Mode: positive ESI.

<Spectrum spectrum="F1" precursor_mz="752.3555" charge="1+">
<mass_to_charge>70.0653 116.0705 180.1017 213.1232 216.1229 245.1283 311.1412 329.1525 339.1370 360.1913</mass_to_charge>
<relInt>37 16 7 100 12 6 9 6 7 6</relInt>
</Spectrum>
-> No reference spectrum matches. No confident formula. Fragments with one fitting formula: 116.0705 C5H10NO2+, 70.0653 C4H8N+. Possible markers: 70.0653 (proline immonium). Retention 3.0 min.

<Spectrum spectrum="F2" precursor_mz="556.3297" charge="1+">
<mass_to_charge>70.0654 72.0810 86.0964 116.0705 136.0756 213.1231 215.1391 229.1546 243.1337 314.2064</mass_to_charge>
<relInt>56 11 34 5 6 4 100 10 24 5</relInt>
<label>"C4H8N+" "C4H10N+" "C5H12N+" "C5H10NO2+" "C8H10NO+" "C10H17N2O3+" "C10H19N2O3+" "C11H21N2O3+" "C11H19N2O4+" "C15H28N3O4+"</label>
</Spectrum>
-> Likely formula C26H45N5O8 ([M+H]+, ion C26H46N5O8+). Confidence 0.79. Retention 3.1 min.

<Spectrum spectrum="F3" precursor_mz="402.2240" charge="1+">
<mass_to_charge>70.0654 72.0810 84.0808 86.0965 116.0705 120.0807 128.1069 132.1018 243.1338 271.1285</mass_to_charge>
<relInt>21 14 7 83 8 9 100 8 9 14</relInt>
<label>"C4H8N+" "C4H10N+" "C5H10N+" "C5H12N+" "C5H10NO2+" "C8H10N+" "C7H14NO+" "C6H14NO2+" "C11H19N2O4+" "C12H19N2O5+"</label>
</Spectrum>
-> Ion formula probably C18H32N3O7+. Confidence 0.66. Retention 3.2 min.

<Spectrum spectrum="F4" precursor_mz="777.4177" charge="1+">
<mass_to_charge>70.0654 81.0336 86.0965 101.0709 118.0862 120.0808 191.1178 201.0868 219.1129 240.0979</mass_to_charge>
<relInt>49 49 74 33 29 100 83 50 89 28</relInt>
<label>"C4H8N+" "C5H5O+" "C5H12N+" "C4H9N2O+" "C5H12NO2+" "C8H10N+" "C11H15N2O+" "C8H13N2O4+" "C12H15N2O2+" "C10H14N3O4+"</label>
</Spectrum>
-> Likely formula C36H56N8O11 ([M+H]+, ion C36H57N8O11+). Confidence 0.71. Retention 3.2 min.

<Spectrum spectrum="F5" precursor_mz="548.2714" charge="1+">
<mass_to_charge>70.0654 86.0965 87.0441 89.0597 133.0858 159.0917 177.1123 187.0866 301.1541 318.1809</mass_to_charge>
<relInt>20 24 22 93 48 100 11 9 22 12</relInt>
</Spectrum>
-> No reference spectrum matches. Tentative formulas, best first: C26H38N5O8+ (score 0.10, explains 100%). Fragments with one fitting formula: 159.0917 C10H11N2+, 133.0858 C6H13O3+, 89.0597 C4H9O2+, 87.0441 C4H7O2+, 86.0965 C5H12N+, 70.0654 C4H8N+. Possible markers: 159.0917 (tryptophan immonium), 133.0858 (polyethylene glycol unit), 89.0597 (polyethylene glycol unit). Retention 3.3 min.

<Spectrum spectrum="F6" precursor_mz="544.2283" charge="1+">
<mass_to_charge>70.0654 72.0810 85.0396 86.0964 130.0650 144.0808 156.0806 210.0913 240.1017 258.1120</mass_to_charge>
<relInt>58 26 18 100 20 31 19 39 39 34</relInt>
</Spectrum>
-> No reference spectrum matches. Tentative formulas, best first: C27H34N3O9+ (score 0.21, explains 100%). Fragments with one fitting formula: 156.0806 C11H10N+, 144.0808 C10H10N+, 130.0650 C9H8N+, 86.0964 C5H12N+, 85.0396 C3H5N2O+, 72.0810 C4H10N+, 70.0654 C4H8N+. Possible markers: 130.0650 (indole methylene), 86.0964 (leucine or isoleucine immonium), 70.0654 (proline immonium). Retention 3.3 min.

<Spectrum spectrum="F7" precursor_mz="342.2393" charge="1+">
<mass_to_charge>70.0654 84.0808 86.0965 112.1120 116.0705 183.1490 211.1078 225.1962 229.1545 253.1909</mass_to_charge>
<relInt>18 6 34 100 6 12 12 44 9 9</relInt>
<label>"C4H8N+" "C5H10N+" "C5H12N+" "C7H14N+" "C5H10NO2+" "C10H19N2O+" "C10H15N2O3+" "C13H25N2O+" "C11H21N2O3+" "C14H25N2O2+"</label>
</Spectrum>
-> Likely formula C17H31N3O4 ([M+H]+, ion C17H32N3O4+). Confidence 0.78. Retention 3.3 min.

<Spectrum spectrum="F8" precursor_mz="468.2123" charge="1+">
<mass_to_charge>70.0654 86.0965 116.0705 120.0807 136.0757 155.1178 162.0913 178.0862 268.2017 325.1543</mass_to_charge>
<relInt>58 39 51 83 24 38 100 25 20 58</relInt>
<label>"C4H8N+" "C5H12N+" "C5H10NO2+" "C8H10N+" "C8H10NO+" "C8H15N2O+" "C10H12NO+" "C10H12NO2+" "" "C19H21N2O3+"</label>
</Spectrum>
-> Likely formula C25H29N3O6 ([M+H]+, ion C25H30N3O6+). Class: Carboxylic acids and derivatives. Confidence 0.89. Retention 3.3 min.

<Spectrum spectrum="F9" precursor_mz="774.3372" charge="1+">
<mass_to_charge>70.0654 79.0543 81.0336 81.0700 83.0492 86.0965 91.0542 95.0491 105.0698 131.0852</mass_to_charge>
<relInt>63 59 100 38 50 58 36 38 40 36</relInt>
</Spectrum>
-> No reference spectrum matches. No confident formula. Fragments with one fitting formula: 131.0852 C10H11+, 105.0698 C8H9+, 95.0491 C6H7O+, 91.0542 C7H7+, 86.0965 C5H12N+, 83.0492 C5H7O+, 81.0700 C6H9+, 81.0336 C5H5O+, 79.0543 C6H7+, 70.0654 C4H8N+. Possible markers: 91.0542 (benzyl or tropylium), 86.0965 (leucine or isoleucine immonium), 70.0654 (proline immonium). Retention 3.4 min.

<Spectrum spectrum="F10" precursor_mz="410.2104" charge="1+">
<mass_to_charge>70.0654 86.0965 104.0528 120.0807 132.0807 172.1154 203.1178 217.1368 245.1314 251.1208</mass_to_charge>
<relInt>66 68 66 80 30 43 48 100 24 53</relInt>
<label>"C4H8N+" "C5H12N+" "C4H10NS+" "C8H10N+" "C9H10N+" "C9H18NS+" "C12H15N2O+" "C10H21N2OS+" "" "C13H19N2OS+"</label>
</Spectrum>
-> Tentatively Met-Leu-Phe acetate salt, CSCCC(N)C(=O)NC(CC(C)C)C(=O)NC(Cc1ccccc1)C(=O)O or a related isomer (C20H31N3O4S, [M+H]+). Class: Polypeptides. Confidence 0.52. Retention 3.4 min.

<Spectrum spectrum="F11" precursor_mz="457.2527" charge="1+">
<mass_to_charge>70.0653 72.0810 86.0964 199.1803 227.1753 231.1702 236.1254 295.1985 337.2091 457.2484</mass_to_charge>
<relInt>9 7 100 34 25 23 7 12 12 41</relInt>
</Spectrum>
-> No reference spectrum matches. Tentative formulas, best first: C22H37N2O8+ (score 0.11, explains 98%). Fragments with one fitting formula: 86.0964 C5H12N+, 72.0810 C4H10N+, 70.0653 C4H8N+. Possible markers: 86.0964 (leucine or isoleucine immonium). Retention 3.4 min.

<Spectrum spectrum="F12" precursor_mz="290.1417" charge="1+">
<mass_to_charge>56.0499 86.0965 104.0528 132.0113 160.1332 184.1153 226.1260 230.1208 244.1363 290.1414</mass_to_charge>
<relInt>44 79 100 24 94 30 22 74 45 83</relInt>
<label>"C3H6N+" "C5H12N+" "C4H10NS+" "C4H6NO2S+" "C8H18NO2+" "C10H18NS+" "C12H20NOS+" "C11H20NO2S+" "C12H22NO2S+" "C13H24NO4S+ precursor"</label>
</Spectrum>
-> Likely formula C13H23NO4S ([M+H]+, ion C13H24NO4S+). A better scan would help confirm this. Confidence 0.76. Retention 3.5 min.

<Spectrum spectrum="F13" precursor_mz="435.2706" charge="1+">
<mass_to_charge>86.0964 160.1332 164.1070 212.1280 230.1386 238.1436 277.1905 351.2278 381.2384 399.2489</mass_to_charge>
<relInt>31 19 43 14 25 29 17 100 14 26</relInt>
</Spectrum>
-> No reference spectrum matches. Tentative formulas, best first: C20H39N2O8+ (score 0.44, explains 91%). Losses from the precursor: 2 H2O to 399.2489, 3 H2O to 381.2384. Fragments with one fitting formula: 164.1070 C10H14NO+, 160.1332 C8H18NO2+, 86.0964 C5H12N+. Possible markers: 86.0964 (leucine or isoleucine immonium). Retention 3.5 min.

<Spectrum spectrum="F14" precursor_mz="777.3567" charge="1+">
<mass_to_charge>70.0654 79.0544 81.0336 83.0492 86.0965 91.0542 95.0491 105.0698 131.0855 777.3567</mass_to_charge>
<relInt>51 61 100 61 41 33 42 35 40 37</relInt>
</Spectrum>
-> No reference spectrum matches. No confident formula. Fragments with one fitting formula: 131.0855 C10H11+, 105.0698 C8H9+, 95.0491 C6H7O+, 91.0542 C7H7+, 86.0965 C5H12N+, 83.0492 C5H7O+, 81.0336 C5H5O+, 79.0544 C6H7+, 70.0654 C4H8N+. Possible markers: 91.0542 (benzyl or tropylium), 86.0965 (leucine or isoleucine immonium), 70.0654 (proline immonium). Retention 3.5 min.

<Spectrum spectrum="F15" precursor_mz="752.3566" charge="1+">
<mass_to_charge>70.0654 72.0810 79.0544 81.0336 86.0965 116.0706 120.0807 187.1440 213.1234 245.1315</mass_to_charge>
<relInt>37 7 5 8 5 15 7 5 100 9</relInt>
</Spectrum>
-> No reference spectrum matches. No confident formula. Fragments with one fitting formula: 120.0807 C8H10N+, 116.0706 C5H10NO2+, 81.0336 C5H5O+, 79.0544 C6H7+, 72.0810 C4H10N+, 70.0654 C4H8N+. Possible markers: 70.0654 (proline immonium). Retention 3.5 min.

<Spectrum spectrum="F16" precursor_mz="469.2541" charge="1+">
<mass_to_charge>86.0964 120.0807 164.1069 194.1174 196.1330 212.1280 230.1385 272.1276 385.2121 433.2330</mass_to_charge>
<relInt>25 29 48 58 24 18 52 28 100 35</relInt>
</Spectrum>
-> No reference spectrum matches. No confident formula. Losses from the precursor: 2 H2O to 433.2330. Fragments with one fitting formula: 164.1069 C10H14NO+, 120.0807 C8H10N+, 86.0964 C5H12N+. Possible markers: 120.0807 (phenylalanine immonium), 86.0964 (leucine or isoleucine immonium). Retention 3.6 min.

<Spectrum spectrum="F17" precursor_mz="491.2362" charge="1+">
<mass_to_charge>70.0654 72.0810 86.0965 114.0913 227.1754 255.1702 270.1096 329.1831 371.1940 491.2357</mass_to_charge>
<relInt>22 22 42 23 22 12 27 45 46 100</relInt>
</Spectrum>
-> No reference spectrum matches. Tentative formulas, best first: C23H36N2NaO8+ (score 0.14, explains 100%). Losses from the precursor: C6H10O5 to 329.1831. Fragments with one fitting formula: 114.0913 C6H12NO+, 86.0965 C5H12N+, 72.0810 C4H10N+, 70.0654 C4H8N+. Possible markers: 86.0965 (leucine or isoleucine immonium), 70.0654 (proline immonium). Retention 3.6 min.

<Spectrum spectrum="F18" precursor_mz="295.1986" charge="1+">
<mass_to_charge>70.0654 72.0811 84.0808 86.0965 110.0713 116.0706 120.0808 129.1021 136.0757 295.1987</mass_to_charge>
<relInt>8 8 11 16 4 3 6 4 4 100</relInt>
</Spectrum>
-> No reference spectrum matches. No confident formula. Fragments with one fitting formula: 129.1021 C6H13N2O+, 116.0706 C5H10NO2+, 86.0965 C5H12N+, 84.0808 C5H10N+, 72.0811 C4H10N+, 70.0654 C4H8N+. Possible markers: 86.0965 (leucine or isoleucine immonium), 84.0808 (lysine or pipecolate immonium), 70.0654 (proline immonium). Retention 3.6 min.

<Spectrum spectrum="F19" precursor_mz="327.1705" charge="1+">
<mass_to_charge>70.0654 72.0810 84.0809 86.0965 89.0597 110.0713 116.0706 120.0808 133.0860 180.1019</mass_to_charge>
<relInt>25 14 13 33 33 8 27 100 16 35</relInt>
<label>"C4H8N+" "C4H10N+" "C5H10N+" "C5H12N+" "" "" "C5H10NO2+" "C8H10N+" "" "C10H14NO2+"</label>
</Spectrum>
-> Ion formula probably C19H23N2O3+. Confidence 0.65. Retention 3.7 min.
Ranked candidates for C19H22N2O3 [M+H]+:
  COC(=O)C(Cc1ccccc1)NC(=O)C(N)Cc1ccccc1 (21%)
  something else (79%)

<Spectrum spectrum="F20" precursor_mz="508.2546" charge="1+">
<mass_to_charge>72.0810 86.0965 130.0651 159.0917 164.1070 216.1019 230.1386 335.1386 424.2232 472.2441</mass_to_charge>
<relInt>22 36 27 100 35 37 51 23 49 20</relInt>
<label>"C4H10N+" "C5H12N+" "C9H8N+" "C10H11N2+" "C10H14NO+" "C13H14NO2+" "C11H20NO4+" "C20H19N2O3+" "C24H30N3O4+" ""</label>
</Spectrum>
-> Ion formula probably C27H34N5O5+. Confidence 0.83. Retention 3.7 min.

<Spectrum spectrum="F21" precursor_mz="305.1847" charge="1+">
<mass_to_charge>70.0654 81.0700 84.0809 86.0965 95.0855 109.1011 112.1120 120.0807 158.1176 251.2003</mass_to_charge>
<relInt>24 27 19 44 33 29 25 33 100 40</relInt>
<label>"C4H8N+" "C6H9+" "C5H10N+" "C5H12N+" "C7H11+" "C8H13+" "C7H14N+" "C8H10N+" "C8H16NO2+" ""</label>
</Spectrum>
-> Ion formula probably C17H25N2O3+. This ion alone may not settle the call. Confidence 0.59. Retention 3.8 min.

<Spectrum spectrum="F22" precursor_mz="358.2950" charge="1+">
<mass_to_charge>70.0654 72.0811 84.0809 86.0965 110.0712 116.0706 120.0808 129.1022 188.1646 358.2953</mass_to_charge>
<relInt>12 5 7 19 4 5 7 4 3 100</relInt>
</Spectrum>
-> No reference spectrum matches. Tentative formulas, best first: C20H40NO4+ (score 0.81, explains 86%). Assuming C20H40NO4+: main product ions: 188.1646 C10H22NO2+, 120.0808 C8H10N+, 116.0706 C5H10NO2+, 86.0965 C5H12N+, 84.0809 C5H10N+, 72.0811 C4H10N+, 70.0654 C4H8N+. Retention 3.9 min.

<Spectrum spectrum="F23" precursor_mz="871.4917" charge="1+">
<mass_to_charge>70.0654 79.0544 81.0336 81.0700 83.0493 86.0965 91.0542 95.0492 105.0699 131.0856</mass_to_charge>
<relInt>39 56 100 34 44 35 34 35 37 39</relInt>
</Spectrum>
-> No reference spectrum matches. No confident formula. Fragments with one fitting formula: 131.0856 C10H11+, 105.0699 C8H9+, 95.0492 C6H7O+, 91.0542 C7H7+, 86.0965 C5H12N+, 83.0493 C5H7O+, 81.0700 C6H9+, 81.0336 C5H5O+, 79.0544 C6H7+, 70.0654 C4H8N+. Possible markers: 91.0542 (benzyl or tropylium), 86.0965 (leucine or isoleucine immonium), 70.0654 (proline immonium). Retention 3.9 min.

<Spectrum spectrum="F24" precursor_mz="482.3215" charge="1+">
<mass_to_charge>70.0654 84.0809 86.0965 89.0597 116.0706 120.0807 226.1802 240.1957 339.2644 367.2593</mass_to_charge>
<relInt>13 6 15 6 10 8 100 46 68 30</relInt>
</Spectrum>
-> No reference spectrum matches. Tentative formulas, best first: C25H44N3O6+ (score 0.21, explains 89%). Fragments with one fitting formula: 120.0807 C8H10N+, 116.0706 C5H10NO2+, 89.0597 C4H9O2+, 86.0965 C5H12N+, 84.0809 C5H10N+, 70.0654 C4H8N+. Possible markers: 86.0965 (leucine or isoleucine immonium). Retention 4.0 min.

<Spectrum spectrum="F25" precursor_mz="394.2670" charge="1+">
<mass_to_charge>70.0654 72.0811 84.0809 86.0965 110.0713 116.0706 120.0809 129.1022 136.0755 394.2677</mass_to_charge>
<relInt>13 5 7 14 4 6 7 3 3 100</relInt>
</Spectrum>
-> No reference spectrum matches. No confident formula. Fragments with one fitting formula: 129.1022 C6H13N2O+, 120.0809 C8H10N+, 116.0706 C5H10NO2+, 110.0713 C5H8N3+, 86.0965 C5H12N+, 84.0809 C5H10N+, 72.0811 C4H10N+, 70.0654 C4H8N+. Possible markers: 120.0809 (phenylalanine immonium), 110.0713 (histidine immonium), 86.0965 (leucine or isoleucine immonium). Retention 4.0 min.

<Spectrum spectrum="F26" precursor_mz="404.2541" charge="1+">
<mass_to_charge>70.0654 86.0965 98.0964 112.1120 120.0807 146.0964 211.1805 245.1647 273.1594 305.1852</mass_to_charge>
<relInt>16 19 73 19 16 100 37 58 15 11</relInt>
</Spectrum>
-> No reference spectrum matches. Tentative formulas, best first: C22H34N3O4+ (score 0.63, explains 97%). The first would be C22H33N3O4 as [M+H]+. Assuming C22H34N3O4+: peaks explained: 305.1852 C17H25N2O3+, 273.1594 C16H21N2O2+, 245.1647 C15H21N2O+, 211.1805 C12H23N2O+, 146.0964 C10H12N+, 120.0807 C8H10N+, 112.1120 C7H14N+, 98.0964 C6H12N+, 86.0965 C5H12N+, 70.0654 C4H8N+. Retention 4.1 min.

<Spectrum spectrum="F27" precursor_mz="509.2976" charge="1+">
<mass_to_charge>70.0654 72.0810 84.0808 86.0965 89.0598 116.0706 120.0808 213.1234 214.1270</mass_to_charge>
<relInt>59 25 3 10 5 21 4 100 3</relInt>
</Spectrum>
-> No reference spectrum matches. No confident formula. Fragments with one fitting formula: 116.0706 C5H10NO2+, 89.0598 C4H9O2+, 86.0965 C5H12N+, 72.0810 C4H10N+, 70.0654 C4H8N+. Possible markers: 70.0654 (proline immonium). Retention 4.1 min.

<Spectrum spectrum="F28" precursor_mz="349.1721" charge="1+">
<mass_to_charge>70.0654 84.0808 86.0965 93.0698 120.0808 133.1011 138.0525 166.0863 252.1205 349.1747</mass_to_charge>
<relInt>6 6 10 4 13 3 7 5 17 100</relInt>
<label>"C4H8N+" "C5H10N+" "C5H12N+" "C7H9+" "C8H10N+" "C10H13+" "C5H9NNaO2+" "C9H12NO2+" "C11H19NNaO4+" "C16H26N2NaO5+ precursor"</label>
</Spectrum>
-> Ion formula probably C16H26N2NaO5+. This ion alone may not settle the call. Confidence 0.62. Retention 4.2 min.

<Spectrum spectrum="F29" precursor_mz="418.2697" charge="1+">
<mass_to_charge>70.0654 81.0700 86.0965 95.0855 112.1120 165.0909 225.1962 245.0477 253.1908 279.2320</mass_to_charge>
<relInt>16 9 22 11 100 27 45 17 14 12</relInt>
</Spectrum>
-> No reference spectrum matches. Tentative formulas, best first: C23H36N3O4+ (score 0.50, explains 94%). The first would be C23H35N3O4 as [M+H]+. Assuming C23H36N3O4+: fragments: 279.2320 C18H31O2+, 253.1908 C14H25N2O2+, 225.1962 C13H25N2O+, 165.0909 C10H13O2+, 112.1120 C7H14N+, 95.0855 C7H11+, 86.0965 C5H12N+, 81.0700 C6H9+, 70.0654 C4H8N+. Retention 4.2 min.

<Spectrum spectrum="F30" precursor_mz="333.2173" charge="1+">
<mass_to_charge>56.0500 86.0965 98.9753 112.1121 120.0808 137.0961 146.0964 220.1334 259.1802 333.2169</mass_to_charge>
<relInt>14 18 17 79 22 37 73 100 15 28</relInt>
<label>"C3H6N+" "C5H12N+" "" "C7H14N+" "C8H10N+" "C9H13O+" "C10H12N+" "C13H18NO2+" "C16H23N2O+" "C19H29N2O3+ precursor"</label>
</Spectrum>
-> Likely formula C19H28N2O3 ([M+H]+, ion C19H29N2O3+). Class: Carboxylic acids and derivatives. Confidence 0.88. Retention 4.3 min.
Ranked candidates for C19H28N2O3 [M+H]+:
  CCOC(=O)C(Cc1ccccc1)N1C(=O)C(CC(C)C)NC1C (in silico) (12%)
  something else (88%)

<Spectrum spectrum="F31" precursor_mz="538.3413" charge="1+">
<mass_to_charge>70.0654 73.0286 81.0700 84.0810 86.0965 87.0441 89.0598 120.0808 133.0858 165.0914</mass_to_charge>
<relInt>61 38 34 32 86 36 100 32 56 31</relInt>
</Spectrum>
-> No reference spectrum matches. No confident formula. Fragments with one fitting formula: 133.0858 C6H13O3+, 120.0808 C8H10N+, 89.0598 C4H9O2+, 87.0441 C4H7O2+, 86.0965 C5H12N+, 84.0810 C5H10N+, 81.0700 C6H9+, 73.0286 C3H5O2+, 70.0654 C4H8N+. Possible markers: 133.0858 (polyethylene glycol unit), 120.0808 (phenylalanine immonium), 89.0598 (polyethylene glycol unit). Retention 4.4 min.

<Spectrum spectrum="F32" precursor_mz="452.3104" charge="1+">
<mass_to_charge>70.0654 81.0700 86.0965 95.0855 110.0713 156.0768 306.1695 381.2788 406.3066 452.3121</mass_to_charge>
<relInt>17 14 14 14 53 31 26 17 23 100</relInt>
<label>"C4H8N+" "C6H9+" "C5H12N+" "C7H11+" "C5H8N3+" "C6H10N3O2+" "C17H24NO4+" "C24H35N3O+•" "C23H40N3O3+" "C24H42N3O5+ precursor"</label>
</Spectrum>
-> Likely formula C24H41N3O5 ([M+H]+, ion C24H42N3O5+). A better scan would help confirm this. Confidence 0.76. Retention 4.4 min.

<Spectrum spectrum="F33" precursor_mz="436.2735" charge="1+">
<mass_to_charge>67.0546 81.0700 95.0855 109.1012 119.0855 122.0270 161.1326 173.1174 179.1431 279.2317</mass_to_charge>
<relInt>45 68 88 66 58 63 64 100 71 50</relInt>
<label>"C5H7+" "C6H9+" "C7H11+" "C8H13+" "C9H11+" "C3H8NO2S+" "C12H17+" "C9H17O3+" "C12H19O+" "C18H31O2+"</label>
</Spectrum>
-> Likely formula C21H41NO6S ([M+H]+, ion C21H42NO6S+). Class: Fatty Acyls. Confidence 0.88. Retention 4.5 min.

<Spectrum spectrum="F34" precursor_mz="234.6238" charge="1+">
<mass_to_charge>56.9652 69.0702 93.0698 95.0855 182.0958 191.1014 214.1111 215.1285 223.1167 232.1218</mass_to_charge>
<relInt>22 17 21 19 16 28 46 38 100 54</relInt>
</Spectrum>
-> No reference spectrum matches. No confident formula. Retention 4.6 min.

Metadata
Organism or sample type: Homo sapiens
MS platform: Q Exactive
Study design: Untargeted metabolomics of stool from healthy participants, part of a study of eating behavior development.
Extract: ethanol-water (9:1)
Material: stool
Method: C18 RP-UHPLC, Q Exactive, positive mode
Clinical group: healthy
Data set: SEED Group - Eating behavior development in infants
Tags: Metabolomics
